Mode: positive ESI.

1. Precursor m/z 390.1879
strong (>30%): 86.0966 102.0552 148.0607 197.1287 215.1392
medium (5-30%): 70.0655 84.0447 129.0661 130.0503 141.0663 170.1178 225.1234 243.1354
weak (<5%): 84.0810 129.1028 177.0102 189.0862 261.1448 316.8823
[M+H]+ of C16H27N3O8; a weak lead is Glu-Leu-Glu, CC(C)CC(NC(=O)C(N)CCC(=O)O)C(=O)NC(CCC(=O)O)C(=O)O or something close to it. tR 66 s.
Candidates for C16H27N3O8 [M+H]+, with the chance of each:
- Glu-Leu-Glu, CC(C)CC(NC(=O)C(N)CCC(=O)O)C(=O)NC(CCC(=O)O)C(=O)O (0.63)
- Glu-Ile-Glu, CCC(C)C(NC(=O)C(N)CCC(=O)O)C(=O)NC(CCC(=O)O)C(=O)O (0.04)
- other (0.33)
Fragment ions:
- 70.0655 C4H8N+
- 84.0447 C4H6NO+
- 84.0810 C5H10N+
- 86.0966 C5H12N+
- 102.0552 C4H8NO2+
- 129.0661 C5H9N2O2+
- 129.1028 C6H13N2O+
- 130.0503 C5H8NO3+
- 141.0663 C6H9N2O2+
- 148.0607 C5H10NO4+
- 170.1178 C9H16NO2+
- 197.1287 C10H17N2O2+
- 215.1392 C10H19N2O3+
- 225.1234 C11H17N2O3+
- 243.1354 C11H19N2O4+

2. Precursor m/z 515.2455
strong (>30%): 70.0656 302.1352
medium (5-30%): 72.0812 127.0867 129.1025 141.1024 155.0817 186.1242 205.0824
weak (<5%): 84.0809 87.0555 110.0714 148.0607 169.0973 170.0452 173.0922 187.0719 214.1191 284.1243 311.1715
Best ion formula, uncertain: C21H35N6O9+. A better scan would help confirm this. tR 73 s.
Candidates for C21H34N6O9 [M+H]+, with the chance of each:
- CC(C)C(NC(=O)C(N)CC(N)=O)C(=O)N1CCCC1C(=O)NCC(=O)NC(CCC(=O)O)C(=O)O (in silico) (0.13)
- other (0.87)
Fragment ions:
- 70.0656 C4H8N+
- 72.0812 C4H10N+
- 127.0867 C6H11N2O+
- 129.1025 C6H13N2O+
- 141.1024 C7H13N2O+
- 155.0817 C7H11N2O2+
- 186.1242 C8H16N3O2+
- 205.0824 C7H13N2O5+
- 302.1352 C12H20N3O6+

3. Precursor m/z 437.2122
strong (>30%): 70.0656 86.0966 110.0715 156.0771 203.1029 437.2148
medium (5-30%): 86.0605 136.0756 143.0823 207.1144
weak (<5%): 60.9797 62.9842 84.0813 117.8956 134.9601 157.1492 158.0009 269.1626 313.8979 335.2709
By mass alone: 156.0771 C6H10N3O2+, 143.0823 C6H11N2O2+, 136.0756 C8H10NO+, 110.0715 C5H8N3+, 86.0966 C5H12N+, 86.0605 C4H8NO+, 70.0656 C4H8N+. No confident formula. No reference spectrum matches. tR 74 s.

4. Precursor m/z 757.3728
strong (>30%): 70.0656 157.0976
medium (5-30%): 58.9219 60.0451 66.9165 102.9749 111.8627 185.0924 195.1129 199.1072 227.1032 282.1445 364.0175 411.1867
Likely formula C32H52N8O13 ([M+H]+, ion C32H53N8O13+). tR 195 s.
Fragment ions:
- 60.0451 C2H6NO+
- 70.0656 C4H8N+
- 157.0976 C7H13N2O2+
- 185.0924 C8H13N2O3+
- 195.1129 C10H15N2O2+
- 199.1072 C9H15N2O3+
- 227.1032 C10H15N2O4+
- 282.1445 C13H20N3O4+

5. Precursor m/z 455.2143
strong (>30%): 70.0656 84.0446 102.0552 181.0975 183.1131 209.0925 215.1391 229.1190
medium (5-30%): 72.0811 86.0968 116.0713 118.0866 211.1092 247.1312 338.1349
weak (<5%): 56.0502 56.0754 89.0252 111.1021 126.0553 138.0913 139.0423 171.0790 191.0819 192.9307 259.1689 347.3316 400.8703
Likely formula C20H30N4O8 ([M+H]+, ion C20H31N4O8+). Likely class: Polypeptides. tR 222 s.
Candidates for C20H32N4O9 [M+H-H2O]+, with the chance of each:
- CC(C)C(NC(=O)C(CCC(=O)O)NC(=O)C1CCCN1C(=O)C(N)CCC(=O)O)C(=O)O (in silico) (0.10)
- other (0.90)
Fragment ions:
- 56.0502 C3H6N+
- 70.0656 C4H8N+
- 72.0811 C4H10N+
- 84.0446 C4H6NO+
- 86.0968 C5H12N+
- 102.0552 C4H8NO2+
- 116.0713 C5H10NO2+
- 118.0866 C5H12NO2+
- 126.0553 C6H8NO2+
- 181.0975 C9H13N2O2+
- 183.1131 C9H15N2O2+
- 209.0925 C10H13N2O3+
- 215.1391 C10H19N2O3+
- 229.1190 C10H17N2O4+
- 247.1312 C13H17N3O2+•
- 338.1349 C15H20N3O6+

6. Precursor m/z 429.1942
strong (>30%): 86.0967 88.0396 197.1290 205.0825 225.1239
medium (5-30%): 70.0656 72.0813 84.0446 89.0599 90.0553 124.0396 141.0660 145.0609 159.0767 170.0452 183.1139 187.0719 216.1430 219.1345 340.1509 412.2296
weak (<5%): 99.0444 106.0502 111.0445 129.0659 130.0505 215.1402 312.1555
By mass alone: 170.0452 C7H8NO4+, 159.0767 C6H11N2O3+, 145.0609 C5H9N2O3+, 141.0660 C6H9N2O2+, 124.0396 C6H6NO2+, 90.0553 C3H8NO2+, 89.0599 C4H9O2+, 88.0396 C3H6NO2+, 86.0967 C5H12N+, 84.0446 C4H6NO+, 72.0813 C4H10N+, 70.0656 C4H8N+. No confident formula. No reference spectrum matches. tR 242 s.

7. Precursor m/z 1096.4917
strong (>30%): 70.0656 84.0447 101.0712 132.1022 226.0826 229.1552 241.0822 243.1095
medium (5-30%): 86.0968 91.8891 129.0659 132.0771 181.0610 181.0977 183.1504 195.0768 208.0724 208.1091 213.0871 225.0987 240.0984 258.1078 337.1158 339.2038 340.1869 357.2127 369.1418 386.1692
By mass alone: 132.1022 C6H14NO2+, 129.0659 C5H9N2O2+, 101.0712 C4H9N2O+, 86.0968 C5H12N+, 84.0447 C4H6NO+, 70.0656 C4H8N+. No confident formula. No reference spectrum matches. tR 255 s.

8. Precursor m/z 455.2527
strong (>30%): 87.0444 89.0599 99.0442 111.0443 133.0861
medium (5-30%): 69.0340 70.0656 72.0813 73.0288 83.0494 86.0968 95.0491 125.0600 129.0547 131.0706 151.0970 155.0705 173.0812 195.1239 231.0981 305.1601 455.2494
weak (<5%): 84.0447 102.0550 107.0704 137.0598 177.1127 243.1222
By mass alone: 173.0812 C8H13O4+, 155.0705 C8H11O3+, 151.0970 C6H15O4+, 133.0861 C6H13O3+, 131.0706 C6H11O3+, 129.0547 C6H9O3+, 125.0600 C7H9O2+, 111.0443 C6H7O2+, 99.0442 C5H7O2+, 95.0491 C6H7O+, 89.0599 C4H9O2+, 87.0444 C4H7O2+, 86.0968 C5H12N+, 83.0494 C5H7O+, 73.0288 C3H5O2+, 72.0813 C4H10N+, 70.0656 C4H8N+, 69.0340 C4H5O+. Formula candidates: C24H36N2NaO5+ (score 0.11, explains 100%). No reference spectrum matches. tR 265 s.

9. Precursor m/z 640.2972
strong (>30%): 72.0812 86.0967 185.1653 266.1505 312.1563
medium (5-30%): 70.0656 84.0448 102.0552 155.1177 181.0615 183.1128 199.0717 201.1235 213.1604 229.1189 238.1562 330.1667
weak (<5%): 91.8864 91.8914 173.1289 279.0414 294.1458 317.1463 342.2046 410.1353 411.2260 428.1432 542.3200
Likely formula C25H46N5O12P ([M+H]+, ion C25H47N5O12P+). tR 273 s.
Fragment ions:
- 70.0656 C4H8N+
- 72.0812 C4H10N+
- 84.0448 C4H6NO+
- 86.0967 C5H12N+
- 102.0552 C4H8NO2+
- 155.1177 C8H15N2O+
- 173.1289 C8H17N2O2+
- 181.0615 C8H9N2O3+
- 183.1128 C9H15N2O2+
- 185.1653 C10H21N2O+
- 199.0717 C8H11N2O4+
- 201.1235 C9H17N2O3+
- 213.1604 C11H21N2O2+
- 229.1189 C10H17N2O4+
- 266.1505 C13H20N3O3+
- 294.1458 C14H20N3O4+
- 312.1563 C14H22N3O5+
- 330.1667 C14H24N3O6+
- 342.2046 C14H33NO6P+
- 428.1432 C14H27N3O10P+

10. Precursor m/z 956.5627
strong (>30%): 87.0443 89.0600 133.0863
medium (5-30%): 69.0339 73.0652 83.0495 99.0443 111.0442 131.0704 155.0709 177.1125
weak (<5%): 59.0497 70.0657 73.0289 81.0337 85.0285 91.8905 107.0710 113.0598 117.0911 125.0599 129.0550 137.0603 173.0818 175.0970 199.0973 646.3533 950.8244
Best ion formula, uncertain: C42H86NO22+. tR 369 s.
Candidates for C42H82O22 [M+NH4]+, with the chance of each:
- OCCOCCOCCOCCOCCOCCOCCOCCOCCOC1COC2C(OCCOCCOCCOCCOCCOCCOCCOCCOCCO)COC12 (in silico) (0.11)
- other (0.89)
Fragment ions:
- 69.0339 C4H5O+
- 73.0652 C4H9O+
- 83.0495 C5H7O+
- 87.0443 C4H7O2+
- 89.0600 C4H9O2+
- 99.0443 C5H7O2+
- 111.0442 C6H7O2+
- 131.0704 C6H11O3+
- 133.0863 C6H13O3+
- 155.0709 C8H11O3+
- 177.1125 C8H17O4+

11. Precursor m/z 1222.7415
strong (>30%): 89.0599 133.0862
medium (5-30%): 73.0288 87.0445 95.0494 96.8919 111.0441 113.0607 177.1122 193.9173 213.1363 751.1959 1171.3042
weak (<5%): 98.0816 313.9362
By mass alone: 133.0862 C6H13O3+, 111.0441 C6H7O2+, 95.0494 C6H7O+, 89.0599 C4H9O2+, 87.0445 C4H7O2+, 73.0288 C3H5O2+. No confident formula. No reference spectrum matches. tR 374 s.

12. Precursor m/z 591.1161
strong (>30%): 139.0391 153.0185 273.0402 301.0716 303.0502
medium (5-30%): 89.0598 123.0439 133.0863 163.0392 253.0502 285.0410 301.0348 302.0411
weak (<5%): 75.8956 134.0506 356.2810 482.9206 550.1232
Likely formula C30H22O13 ([M+H]+, ion C30H23O13+). Likely class: Flavonoids. tR 433 s.
Candidates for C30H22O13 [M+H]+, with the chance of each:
- O=C1c2c(O)cc(O)cc2OC2(c3ccc(O)c(O)c3)Oc3ccc(C4Oc5cc(O)cc(O)c5CC4O)cc3OC12O (0.19)
- O=C1c2c(O)cc(O)cc2OC2(c3ccc(O)c(O)c3)Oc3cc(C4Oc5cc(O)cc(O)c5CC4O)ccc3OC12O (0.18)
- other (0.63)
Fragment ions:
- 89.0598 C4H9O2+
- 123.0439 C7H7O2+
- 139.0391 C7H7O3+
- 153.0185 C7H5O4+
- 163.0392 C9H7O3+
- 253.0502 C15H9O4+
- 273.0402 C14H9O6+
- 301.0348 C15H9O7+
- 301.0716 C16H13O6+
- 303.0502 C15H11O7+

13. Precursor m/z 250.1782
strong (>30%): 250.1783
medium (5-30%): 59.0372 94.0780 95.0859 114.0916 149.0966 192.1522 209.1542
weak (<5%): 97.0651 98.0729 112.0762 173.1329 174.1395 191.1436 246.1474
[M+Na]+ of C13H25NO2; a weak lead is 13-aminotridec-8-enoic acid, NCCCCC=CCCCCCCC(=O)O or something close to it. Likely class: Fatty Acyls. This ion alone may not settle the call. tR 724 s.
Fragment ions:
- 95.0859 C7H11+
- 97.0651 C6H9O+
- 112.0762 C6H10NO+
- 114.0916 C6H12NO+
- 149.0966 C10H13O+
- 173.1329 C13H17+
- 191.1436 C13H19O+
- 209.1542 C13H21O2+
- 250.1783 C13H25NNaO2+ precursor

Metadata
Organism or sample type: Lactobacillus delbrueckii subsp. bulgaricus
Mass spectrometer: Q Exactive
Study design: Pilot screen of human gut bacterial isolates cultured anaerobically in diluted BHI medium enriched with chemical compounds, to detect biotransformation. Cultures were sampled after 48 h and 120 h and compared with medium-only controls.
This injection: time: 48 h; extract: methanol-water (1:1); setting: anaerobic culture; method: C18 reverse phase, positive mode, Q Exactive; medium: diluted BHI (5x) with added chemical compounds
Project: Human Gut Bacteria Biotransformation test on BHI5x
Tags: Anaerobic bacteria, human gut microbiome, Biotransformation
